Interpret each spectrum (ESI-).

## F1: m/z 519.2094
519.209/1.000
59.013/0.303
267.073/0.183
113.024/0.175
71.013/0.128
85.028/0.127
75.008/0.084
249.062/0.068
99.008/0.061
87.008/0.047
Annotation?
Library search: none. Formula candidates: C24H31N4O9-, score 0.28. CE 27.5.

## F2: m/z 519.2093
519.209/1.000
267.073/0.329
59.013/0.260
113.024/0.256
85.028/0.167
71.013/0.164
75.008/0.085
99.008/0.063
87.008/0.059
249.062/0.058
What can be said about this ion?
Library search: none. Formula candidates: C24H31N4O9-, score 0.22. CE 27.5.

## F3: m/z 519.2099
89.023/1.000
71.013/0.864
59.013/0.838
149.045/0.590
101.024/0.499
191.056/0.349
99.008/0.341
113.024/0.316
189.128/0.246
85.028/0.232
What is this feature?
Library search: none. Formula candidates: C24H31N4O9-, score 0.14. CE 27.5.

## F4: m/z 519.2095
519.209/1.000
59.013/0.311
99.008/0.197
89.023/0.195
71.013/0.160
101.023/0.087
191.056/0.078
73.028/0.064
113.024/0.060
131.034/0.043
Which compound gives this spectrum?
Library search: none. Formula candidates: C24H31N4O9-, score 0.11. CE 27.5.

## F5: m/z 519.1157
315.052/1.000 "C16H11O7-"
519.116/0.696 "C24H23O13- (precursor)"
299.020/0.607
314.044/0.560 "C16H10O7-•"
271.025/0.409
243.030/0.277 "C13H7O5-"
300.027/0.247 "C15H8O7-•"
255.030/0.147
316.055/0.097
285.041/0.083 "C15H9O6-"
Best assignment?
Tentatively isorhamnetin 3-(6''-acetylgalactoside), COc1cc(-c2oc3cc(O)cc(O)c3c(=O)c2OC2OC(COC(C)=O)C(O)C(O)C2O)ccc1O or a related isomer (C24H24O13, [M-H]-). CE 27.5.
Possible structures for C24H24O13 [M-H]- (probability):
isorhamnetin 3-(6''-acetylgalactoside), COc1cc(-c2oc3cc(O)cc(O)c3c(=O)c2OC2OC(COC(C)=O)C(O)C(O)C2O)ccc1O 0.20
other 0.80

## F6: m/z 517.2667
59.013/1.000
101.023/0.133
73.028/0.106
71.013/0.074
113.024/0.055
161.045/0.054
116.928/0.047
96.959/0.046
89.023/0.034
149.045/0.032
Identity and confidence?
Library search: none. Formula candidates: C26H37N4O7-, score 0.15. CE 27.5.

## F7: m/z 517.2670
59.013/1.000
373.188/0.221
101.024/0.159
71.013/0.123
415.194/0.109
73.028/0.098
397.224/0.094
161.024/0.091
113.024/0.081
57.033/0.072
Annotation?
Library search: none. Formula candidates: C26H37N4O7-, score 0.15. CE 27.5.

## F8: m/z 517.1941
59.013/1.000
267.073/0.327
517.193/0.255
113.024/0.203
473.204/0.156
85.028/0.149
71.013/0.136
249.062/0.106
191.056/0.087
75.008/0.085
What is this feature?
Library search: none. Formula candidates: C24H29N4O9-, score 0.24. CE 27.5.

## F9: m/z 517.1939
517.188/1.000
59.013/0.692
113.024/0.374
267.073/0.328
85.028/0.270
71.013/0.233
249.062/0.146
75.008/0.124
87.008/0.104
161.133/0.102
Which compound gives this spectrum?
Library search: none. Formula candidates: C24H29N4O9-, score 0.28. CE 27.5.

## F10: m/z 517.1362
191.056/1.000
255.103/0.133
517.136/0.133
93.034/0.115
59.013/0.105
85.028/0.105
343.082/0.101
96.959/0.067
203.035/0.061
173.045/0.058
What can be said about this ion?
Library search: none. Formula candidates: C26H21N4O8-, score 0.10. CE 27.5.

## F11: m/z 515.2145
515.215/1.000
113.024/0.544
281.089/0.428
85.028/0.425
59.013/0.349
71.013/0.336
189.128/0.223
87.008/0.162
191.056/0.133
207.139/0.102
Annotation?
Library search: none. No formula scored well. CE 27.5.

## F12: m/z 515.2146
515.215/1.000 "C24H35O12- (precursor)"
113.024/0.361
281.088/0.342 "C10H17O9-"
85.028/0.283
189.128/0.265 "C13H17O-"
71.013/0.225
207.139/0.131 "C13H19O2-"
251.129/0.129 "C14H19O4-"
483.189/0.112 "C23H31O11- (CH4O lost)"
59.013/0.111
Which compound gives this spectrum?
Ion C24H35O12-, likely [M-H]- of C24H36O12; structure open. CE 27.5.

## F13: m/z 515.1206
353.088/1.000 "C16H17O9-"
191.056/0.736 "C7H11O6- quinate"
135.045/0.515 "C8H7O2- (*C=Cc1ccc(O)c(O)c1)"
179.035/0.458 "C9H7O4- caffeate"
173.045/0.214 "C7H9O5-"
515.121/0.148 "C25H23O12- (precursor)"
354.092/0.107
161.024/0.084 "C9H5O3- (*C(=O)C=Cc1ccc(O)c(O)c1)"
93.034/0.065
85.028/0.048
Annotation?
[M-H]- of C25H24O12, probably 3,4-di-O-caffeoylquinic acid, O=C(C=Cc1ccc(O)c(O)c1)OC1CC(O)(C(=O)O)CC(O)C1OC(=O)C=Cc1ccc(O)c(O)c1. CE 27.5.
Possible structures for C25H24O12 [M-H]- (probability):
3,4-di-O-caffeoylquinic acid, O=C(C=Cc1ccc(O)c(O)c1)OC1CC(O)(C(=O)O)CC(O)C1OC(=O)C=Cc1ccc(O)c(O)c1 0.77
Isochlorogenic acid A, O=C(C=Cc1ccc(O)c(O)c1)OC1CC(O)(C(=O)O)CC(OC(=O)C=Cc2ccc(O)c(O)c2)C1O 0.05
other 0.18

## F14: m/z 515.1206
191.056/1.000 "C7H11O6- quinate"
135.045/0.660 "C8H7O2- (*C=Cc1ccc(O)c(O)c1)"
353.089/0.656 "C16H17O9-"
179.035/0.556 "C9H7O4- caffeate"
173.045/0.223 "C7H9O5-"
93.034/0.084
161.024/0.080 "C9H5O3- (*C(=O)C=Cc1ccc(O)c(O)c1)"
85.028/0.073
354.092/0.065
134.037/0.046
Identity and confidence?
[M-H]- of C25H24O12, probably 3,4-di-O-caffeoylquinic acid, O=C(C=Cc1ccc(O)c(O)c1)OC1CC(O)(C(=O)O)CC(O)C1OC(=O)C=Cc1ccc(O)c(O)c1. CE 27.5.
Possible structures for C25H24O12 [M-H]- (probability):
3,4-di-O-caffeoylquinic acid, O=C(C=Cc1ccc(O)c(O)c1)OC1CC(O)(C(=O)O)CC(O)C1OC(=O)C=Cc1ccc(O)c(O)c1 0.77
Isochlorogenic acid A, O=C(C=Cc1ccc(O)c(O)c1)OC1CC(O)(C(=O)O)CC(OC(=O)C=Cc2ccc(O)c(O)c2)C1O 0.05
other 0.18

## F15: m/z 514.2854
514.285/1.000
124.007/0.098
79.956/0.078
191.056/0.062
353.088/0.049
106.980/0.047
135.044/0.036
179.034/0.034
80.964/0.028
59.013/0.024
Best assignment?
Ion formula C26H44NO7S-; adduct and structure open. CE 27.5.

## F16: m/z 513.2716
351.218/1.000 "C20H31O5-"
307.229/0.517 "C19H31O3-"
127.076/0.339
59.013/0.139
163.112/0.120 "C11H15O-"
271.207/0.111 "C19H27O-"
352.222/0.106
289.218/0.085 "C19H29O2-"
513.274/0.073 "C26H41O10- (precursor)"
71.013/0.064
Which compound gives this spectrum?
Ion C26H41O10-, likely [M-H]- of C26H42O10; structure open. CE 27.5.

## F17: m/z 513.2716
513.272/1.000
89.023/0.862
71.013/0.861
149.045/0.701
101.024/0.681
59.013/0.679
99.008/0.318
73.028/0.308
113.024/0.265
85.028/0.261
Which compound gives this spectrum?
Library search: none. Formula candidates: C27H37N4O6-, score 0.16. CE 27.5.

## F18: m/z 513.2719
351.219/1.000 "C20H31O5-"
307.229/0.556 "C19H31O3-"
127.076/0.374 "C7H11O2-"
352.222/0.129
59.013/0.087
513.273/0.072 "C26H41O10- (precursor)"
308.232/0.071
333.207/0.057 "C20H29O4-"
71.013/0.050
85.029/0.043
Best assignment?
Ion C26H41O10-, likely [M-H]- of C26H42O10; structure open. CE 27.5.

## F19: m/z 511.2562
349.203/1.000 "C20H29O5-"
123.081/0.607
305.213/0.484 "C19H29O3-"
287.203/0.244 "C19H27O2-"
61.987/0.219
127.076/0.190
71.049/0.181
350.206/0.117
161.024/0.097 "C9H5O3-"
59.013/0.077
Identity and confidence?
Ion formula probably C26H39O10-. CE 27.5.

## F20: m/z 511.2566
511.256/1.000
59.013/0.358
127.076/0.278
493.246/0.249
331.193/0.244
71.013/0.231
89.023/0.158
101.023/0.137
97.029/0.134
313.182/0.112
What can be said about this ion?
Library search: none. Formula candidates: C27H35N4O6-, score 0.43. Precursor loses H2O to 493.246, C6H12O6 to 331.193. CE 27.5.

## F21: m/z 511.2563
349.203/1.000 "C20H29O5-"
305.213/0.631 "C19H29O3-"
123.081/0.342
127.076/0.260
71.049/0.247
350.206/0.114
161.024/0.104 "C9H5O3-"
287.202/0.087 "C19H27O2-"
306.217/0.072
59.013/0.069
What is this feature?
Ion C26H39O10-, likely [M-H]- of C26H40O10; structure open. CE 27.5.

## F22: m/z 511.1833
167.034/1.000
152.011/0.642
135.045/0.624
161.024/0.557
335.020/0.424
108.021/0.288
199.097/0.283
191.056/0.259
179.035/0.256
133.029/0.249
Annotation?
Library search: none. Formula candidates: C25H27N4O8-, score 0.19. Low-mass fragments fit 108.021 C4H2N3O-. CE 27.5.

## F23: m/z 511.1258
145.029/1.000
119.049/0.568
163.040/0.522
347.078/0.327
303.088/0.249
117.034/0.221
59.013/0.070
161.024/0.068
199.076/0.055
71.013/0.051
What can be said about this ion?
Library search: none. No formula scored well. CE 27.5.

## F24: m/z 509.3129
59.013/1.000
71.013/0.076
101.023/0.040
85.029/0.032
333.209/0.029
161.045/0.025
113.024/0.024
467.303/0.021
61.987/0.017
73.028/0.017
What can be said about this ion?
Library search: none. Formula candidates: C29H41N4O4-, score 0.08. CE 27.5.

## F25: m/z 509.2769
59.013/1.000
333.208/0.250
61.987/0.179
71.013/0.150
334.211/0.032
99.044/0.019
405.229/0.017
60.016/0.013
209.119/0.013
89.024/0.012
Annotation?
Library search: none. Formula candidates: C28H37N4O5-, score 0.09. CE 27.5.

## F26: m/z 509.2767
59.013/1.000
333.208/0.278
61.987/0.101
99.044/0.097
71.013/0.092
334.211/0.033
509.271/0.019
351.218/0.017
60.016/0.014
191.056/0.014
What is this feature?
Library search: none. Formula candidates: C28H37N4O5-, score 0.10. CE 27.5.

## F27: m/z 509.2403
329.176/1.000 "C20H25O4-"
347.187/0.655 "C20H27O5-"
123.081/0.389
371.187/0.287 "C22H27O5-"
205.087/0.182 "C12H13O3-"
389.198/0.173 "C22H29O6-"
71.049/0.170
191.071/0.168 "C11H11O3-"
189.092/0.128 "C12H13O2-"
330.180/0.124
Which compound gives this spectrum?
Ion C26H37O10-, likely [M-H]- of C26H38O10; structure open. CE 27.5.

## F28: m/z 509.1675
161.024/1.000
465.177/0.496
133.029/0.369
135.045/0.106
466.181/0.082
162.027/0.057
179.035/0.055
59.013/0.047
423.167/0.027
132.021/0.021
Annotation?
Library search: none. Formula candidates: C25H25N4O8-, score 0.14. Precursor loses CO2 to 465.177. CE 27.5.

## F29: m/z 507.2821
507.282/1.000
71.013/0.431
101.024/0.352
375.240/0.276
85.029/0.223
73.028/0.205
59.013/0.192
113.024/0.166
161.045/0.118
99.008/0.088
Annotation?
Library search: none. Formula candidates: C25H39N4O7-, score 0.13. Precursor loses C5H8O4 to 375.240. CE 27.5.

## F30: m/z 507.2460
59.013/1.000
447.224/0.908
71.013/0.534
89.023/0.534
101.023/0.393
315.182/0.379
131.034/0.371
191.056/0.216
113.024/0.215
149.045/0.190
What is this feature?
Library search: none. Formula candidates: C24H35N4O8-, score 0.13. Precursor loses C2H4O2 to 447.224. CE 27.5.

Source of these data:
Source given for the study: Solidago canadensis
MS platform: Q Exactive
Project: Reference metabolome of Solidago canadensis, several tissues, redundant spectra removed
